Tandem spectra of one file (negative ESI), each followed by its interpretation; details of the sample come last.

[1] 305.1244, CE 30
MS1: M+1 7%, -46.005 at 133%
57.0344   15 = C3H5O-; 61.9883   10; 66.9630   6; 85.9621   6; 87.0094   100 = C3H3O3-; 97.0668   36 = C6H9O-; 99.0462   9 = C5H7O2-; 113.0619   27; 154.9931   12; 181.0094   25; 201.0154   10; 201.0775   8 = C9H13O5-; 220.9849   8; 221.0221   10; 224.9984   10; 244.9844   29; 259.1551   7; 264.9902   11
What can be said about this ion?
Best ion formula, uncertain: C13H21O8-. This ion alone may not settle the call. (p = 0.80). It comes off at 15.9 min.

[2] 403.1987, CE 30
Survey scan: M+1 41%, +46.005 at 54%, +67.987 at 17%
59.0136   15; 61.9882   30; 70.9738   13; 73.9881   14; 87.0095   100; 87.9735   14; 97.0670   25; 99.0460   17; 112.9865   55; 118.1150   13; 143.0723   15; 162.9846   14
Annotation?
Low-mass fragments fit 99.0460 C5H7O2-, 87.0095 C3H3O3-, 59.0136 C2H3O2-. It comes off at 15.9 min.

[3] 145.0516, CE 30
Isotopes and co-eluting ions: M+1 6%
57.0344   6 = C3H5O- loss of C3H4O3; 83.0507   38 = C5H7O- loss of CH2O3; 87.0094   100 = C3H3O3- loss of C3H6O; 101.0618   29 = C5H9O2- loss of CO2; 115.9218   16; 127.0411   24 = C6H7O3- loss of H2O; 145.0516   24 = C6H9O4- precursor
What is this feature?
Best ion formula, uncertain: C6H9O4-. (p = 0.90). It comes off at 16.2 min.

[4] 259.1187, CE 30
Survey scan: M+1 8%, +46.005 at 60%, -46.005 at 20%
57.0343   9 = C3H5O-; 59.0137   76 = C2H3O2-; 70.0333   7; 73.0297   7 = C3H5O2-; 87.0094   100 = C3H3O3-; 95.0512   7 = C6H7O-; 97.0668   6 = C6H9O-; 99.0463   19; 111.0826   16; 143.0723   8 = C7H11O3-; 154.9936   19; 174.9996   28; 215.0929   8 = C10H15O5- loss of C2H4O; 259.1188   70 = C12H19O6- precursor
Best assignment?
Best ion formula, uncertain: C12H19O6-. (p = 0.82). It comes off at 16.0 min.

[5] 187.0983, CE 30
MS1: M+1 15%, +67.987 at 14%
57.0344   5 = C3H5O-; 59.0137   7 = C2H3O2-; 87.0093   5 = C3H3O3-; 99.9269   14; 115.9218   11; 116.9297   5; 119.0360   4 = C4H7O4- loss of C5H8; 125.0619   4 = C7H9O2- loss of C2H6O2; 125.0982   100 = C8H13O- loss of CH2O3; 126.1016   5; 129.0568   4 = C6H9O3- loss of C3H6O; 143.0723   26 = C7H11O3- loss of C2H4O; 187.0983   92 = C9H15O4- precursor
Annotation?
Best ion formula, uncertain: C9H15O4-. The call may need more than this one scan. (p = 0.71). It comes off at 16.1 min.

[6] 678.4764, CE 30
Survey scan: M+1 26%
224.0698   10 = C7H15NO5P-; 393.3743   100 = C26H49O2-; 618.4522   5 = C33H65NO7P- loss of C2H4O2
Which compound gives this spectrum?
A weak lead: LPC 26:1, C34H68NO7P, [M+HCOO]-. (p = 0.60). It comes off at 16.2 min.

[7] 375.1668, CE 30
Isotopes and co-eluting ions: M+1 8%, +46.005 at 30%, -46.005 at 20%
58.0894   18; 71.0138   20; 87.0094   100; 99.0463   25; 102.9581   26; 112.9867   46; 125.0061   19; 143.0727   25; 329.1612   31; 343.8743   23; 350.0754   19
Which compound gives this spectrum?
Best ion formula, uncertain: C17H27O9-. This scan alone may not settle the call. It comes off at 15.9 min.

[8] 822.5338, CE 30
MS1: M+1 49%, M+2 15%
168.0439   4 = C4H11NO4P-; 227.2022   100 = C14H27O2-; 228.2054   4; 283.2431   5 = C21H31-; 327.2329   8 = C22H31O2-
Annotation?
A weak lead: PC 36:6, C44H76NO8P, [M+HCOO]-. (p = 0.54). It comes off at 15.9 min.

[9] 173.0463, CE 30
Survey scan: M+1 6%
57.0343   10 = C3H5O-; 59.0137   19 = C2H3O2-; 83.0506   9 = C5H7O- loss of C2H2O4; 85.0301   12 = C4H5O2- loss of C3H4O3; 85.0665   5 = C5H9O- loss of C2O4; 87.0094   32 = C3H3O3- loss of C4H6O2; 111.0462   29 = C6H7O2- loss of CH2O3; 111.0826   89; 115.0409   5 = C5H7O3- loss of C2H2O2; 127.0411   4 = C6H7O3- loss of CH2O2; 127.1139   6; 129.0568   39 = C6H9O3- loss of CO2; 129.0931   15; 132.9918   5; 145.0516   8 = C6H9O4- loss of CO; 152.9978   5; 155.0359   40 = C7H7O4- loss of H2O; 173.0463   100 = C7H9O5- precursor
Best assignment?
Ion formula C7H9O5-; adduct and structure open. (p = 0.91). It comes off at 16.2 min.

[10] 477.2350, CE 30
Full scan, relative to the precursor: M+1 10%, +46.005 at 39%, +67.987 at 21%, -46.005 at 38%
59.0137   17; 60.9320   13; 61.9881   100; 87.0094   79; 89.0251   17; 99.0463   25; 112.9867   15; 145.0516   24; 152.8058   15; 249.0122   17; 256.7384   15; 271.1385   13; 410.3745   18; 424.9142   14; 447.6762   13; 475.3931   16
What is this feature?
Low-mass fragments fit 89.0251 C3H5O3-, 87.0094 C3H3O3-, 59.0137 C2H3O2-. Commonly read as 89.0251 (lactate), though other structures fit. It comes off at 15.7 min.

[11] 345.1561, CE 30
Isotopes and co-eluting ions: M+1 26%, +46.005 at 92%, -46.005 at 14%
57.0343   12 = C3H5O-; 59.0136   9 = C2H3O2-; 60.9588   6; 70.0892   6; 87.0094   100 = C3H3O3-; 95.0511   14 = C6H7O-; 97.0670   7 = C6H9O-; 99.0462   10 = C5H7O2-; 113.0618   29 = C6H9O2-; 127.0412   6; 143.0723   23 = C7H11O3-; 159.0670   10 = C7H11O4-; 176.9036   6; 271.8773   7; 280.9830   42; 305.0025   7; 335.0023   6; 345.1555   53 = C16H25O8- precursor
What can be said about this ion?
Best ion formula, uncertain: C16H25O8-. This ion alone may not settle the call. (p = 0.64). It comes off at 16.2 min.

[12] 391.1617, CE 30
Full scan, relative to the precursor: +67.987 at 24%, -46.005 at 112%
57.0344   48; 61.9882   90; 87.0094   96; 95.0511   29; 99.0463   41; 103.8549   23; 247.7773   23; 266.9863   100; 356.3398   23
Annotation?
Low-mass fragments fit 95.0511 C6H7O-, 87.0094 C3H3O3-, 57.0344 C3H5O-. It comes off at 15.9 min.

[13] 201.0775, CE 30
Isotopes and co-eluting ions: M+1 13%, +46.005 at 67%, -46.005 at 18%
57.0344   19 = C3H5O-; 59.0137   16 = C2H3O2-; 83.0507   6 = C5H7O-; 85.0300   7 = C4H5O2-; 87.0094   100 = C3H3O3-; 97.0668   9 = C6H9O-; 99.0462   20 = C5H7O2-; 103.0047   15 = C3H3O4- loss of C6H10O; 113.0619   34 = C6H9O2- loss of C3H4O3; 127.0411   15 = C6H7O3- loss of C3H6O2; 139.0776   12; 139.1140   31; 143.0359   9 = C6H7O4- loss of C3H6O; 157.0879   16 = C8H13O3- loss of CO2; 180.9923   7; 183.1033   15; 201.0775   55 = C9H13O5- precursor
Best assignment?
Best ion formula, uncertain: C9H13O5-. (p = 0.85). It comes off at 16.2 min.

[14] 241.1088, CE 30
57.0344   26 = C3H5O-; 59.0137   33 = C2H3O2-; 87.0094   80 = C3H3O3-; 97.0668   18 = C6H9O-; 99.0462   9; 113.0256   16; 127.0411   29 = C6H7O3-; 137.0029   19; 139.0774   17 = C8H11O2-; 153.0930   20 = C9H13O2- loss of C3H4O3; 154.9934   9; 157.0089   40; 173.0465   63 = C7H9O5- loss of C5H8; 180.9927   11; 197.1192   40 = C11H17O3- loss of CO2; 197.1553   70; 220.9853   18; 241.1086   100 = C12H17O5- precursor
What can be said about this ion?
Best ion formula, uncertain: C12H17O5-. The call may need more than this one scan. (p = 0.63) The spectrum may be mixed. It comes off at 16.1 min.

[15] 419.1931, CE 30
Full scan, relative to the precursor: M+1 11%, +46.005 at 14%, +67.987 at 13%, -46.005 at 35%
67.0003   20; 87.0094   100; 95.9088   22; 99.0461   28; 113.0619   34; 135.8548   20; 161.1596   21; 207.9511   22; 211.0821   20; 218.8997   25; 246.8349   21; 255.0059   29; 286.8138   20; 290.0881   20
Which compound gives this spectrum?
Best ion formula, uncertain: C19H31O10-. It comes off at 16.1 min.

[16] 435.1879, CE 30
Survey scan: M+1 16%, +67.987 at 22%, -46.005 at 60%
57.0344   33 = C3H5O-; 61.9883   32; 87.0094   100 = C3H3O3-; 97.0669   34 = C6H9O-; 99.0462   69 = C5H7O2-; 111.0360   16; 112.9870   15; 113.0617   25 = C6H9O2-; 145.0516   23 = C6H9O4-; 154.0268   14 = C7H6O4-•; 174.1427   16; 257.3228   16; 310.9911   17
What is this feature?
Best ion formula, uncertain: C19H31O11-. This ion alone may not settle the call. (p = 0.51). It comes off at 16.3 min.

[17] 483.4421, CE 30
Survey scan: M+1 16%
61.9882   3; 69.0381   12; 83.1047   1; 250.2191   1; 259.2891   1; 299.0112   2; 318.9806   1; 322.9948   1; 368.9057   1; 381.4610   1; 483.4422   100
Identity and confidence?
Best ion formula, uncertain: C30H59O4-. It comes off at 15.8 min.

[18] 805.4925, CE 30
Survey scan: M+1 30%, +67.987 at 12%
71.0564   9; 78.9594   19 = O3P-; 153.0980   10; 153.8237   9; 157.8023   8; 225.1864   40 = C14H25O2-; 241.0120   71 = C6H10O8P-; 253.2178   100 = C16H29O2-; 270.0301   9; 281.2488   17 = C18H33O2-; 345.7138   9; 568.4407   11; 677.6114   10; 707.9794   11
Best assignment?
C41H74O13P-; most likely C41H75O13P as [M-H]-. No structure assigned. Likely class: Glycerophospholipids. (p = 0.94). It comes off at 15.7 min.

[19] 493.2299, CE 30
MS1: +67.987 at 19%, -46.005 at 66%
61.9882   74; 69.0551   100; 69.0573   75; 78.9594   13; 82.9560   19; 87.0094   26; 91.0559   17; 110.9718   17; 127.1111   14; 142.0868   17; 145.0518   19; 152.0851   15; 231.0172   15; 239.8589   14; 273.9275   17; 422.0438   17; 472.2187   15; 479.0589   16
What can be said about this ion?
Low-mass fragments fit 91.0559 C7H7-, 87.0094 C3H3O3-. It comes off at 15.7 min.

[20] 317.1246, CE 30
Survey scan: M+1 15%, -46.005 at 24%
57.0344   18 = C3H5O-; 59.0136   10 = C2H3O2-; 87.0094   33 = C3H3O3-; 95.0511   8 = C6H7O-; 97.0669   5 = C6H9O-; 99.0462   35 = C5H7O2-; 112.9868   100; 253.1085   8 = C13H17O5- loss of CH2O2 + H2O; 271.1186   20 = C13H19O6- loss of CH2O2; 317.1243   10 = C14H21O8- precursor
What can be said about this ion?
Best ion formula, uncertain: C14H21O8-. This ion alone may not settle the call. (p = 0.75). It comes off at 16.2 min.

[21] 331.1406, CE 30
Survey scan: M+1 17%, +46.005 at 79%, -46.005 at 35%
57.0343   22 = C3H5O-; 59.0137   100 = C2H3O2-; 68.9959   16; 87.0094   83 = C3H3O3-; 97.8941   12; 99.0461   20 = C5H7O2-; 112.9866   59; 113.0620   18; 115.0408   13 = C5H7O3-; 145.0513   12 = C6H9O4-; 163.1606   14; 279.3153   14; 331.1410   22 = C15H23O8- precursor
Identity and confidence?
Best ion formula, uncertain: C15H23O8-. This scan alone may not settle the call. (p = 0.70). It comes off at 16.0 min.

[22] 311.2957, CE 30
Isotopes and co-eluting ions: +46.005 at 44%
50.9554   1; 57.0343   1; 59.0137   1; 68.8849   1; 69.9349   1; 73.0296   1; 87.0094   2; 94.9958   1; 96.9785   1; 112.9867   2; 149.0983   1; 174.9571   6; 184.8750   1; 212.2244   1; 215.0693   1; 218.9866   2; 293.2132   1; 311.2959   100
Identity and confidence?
Best ion formula, uncertain: C20H39O2-. This scan alone may not settle the call. It comes off at 16.1 min.

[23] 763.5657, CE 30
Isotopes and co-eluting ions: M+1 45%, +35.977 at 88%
63.9087   8; 78.9593   13 = O3P-; 96.9069   9; 166.1332   10; 168.0440   100 = C4H11NO4P-; 227.2020   11 = C14H27O2-; 227.9460   10; 267.1496   10 = C17H19N2O-; 267.7588   9; 703.5424   79 = C38H76N2O7P- loss of C2H4O2; 715.8433   11
Annotation?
C40H80N2O9P-; most likely C39H79N2O7P as [M+HCOO]-. No structure assigned. (p = 0.86). It comes off at 15.9 min.

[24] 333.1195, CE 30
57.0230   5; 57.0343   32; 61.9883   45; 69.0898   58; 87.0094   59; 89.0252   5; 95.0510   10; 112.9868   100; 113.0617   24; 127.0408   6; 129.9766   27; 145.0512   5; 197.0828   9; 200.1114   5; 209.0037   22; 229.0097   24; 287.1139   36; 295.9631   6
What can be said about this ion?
Best ion formula, uncertain: C14H21O9-. This ion alone may not settle the call. The spectrum may be mixed. It comes off at 15.8 min.

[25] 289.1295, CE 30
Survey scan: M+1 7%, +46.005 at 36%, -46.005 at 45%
57.0343   33 = C3H5O-; 59.0137   37 = C2H3O2-; 71.0139   24 = C3H3O2-; 87.0094   100 = C3H3O3-; 87.0458   19 = C4H7O2-; 95.0512   7 = C6H7O-; 97.0668   32 = C6H9O-; 99.0463   10; 101.0254   19 = C4H5O3-; 112.9866   19; 113.0619   21; 159.0678   7; 185.0826   17 = C9H13O4-; 204.9897   28; 215.1293   9 = C11H19O4- loss of C2H2O3; 228.9896   7; 243.0881   7 = C11H15O6- loss of C2H6O; 289.1295   29 = C13H21O7- precursor
What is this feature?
Best ion formula, uncertain: C13H21O7-. (p = 0.72). It comes off at 15.9 min.

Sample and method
Source: Homo sapiens
Mass spectrometer: Thermo Q Exactive Orbitrap
Extract: methanol/MTBE/water lipid extraction (upper MTBE phase)
Material: pancreatic cancer cells
Strain: MiaPaCa-2
Sample: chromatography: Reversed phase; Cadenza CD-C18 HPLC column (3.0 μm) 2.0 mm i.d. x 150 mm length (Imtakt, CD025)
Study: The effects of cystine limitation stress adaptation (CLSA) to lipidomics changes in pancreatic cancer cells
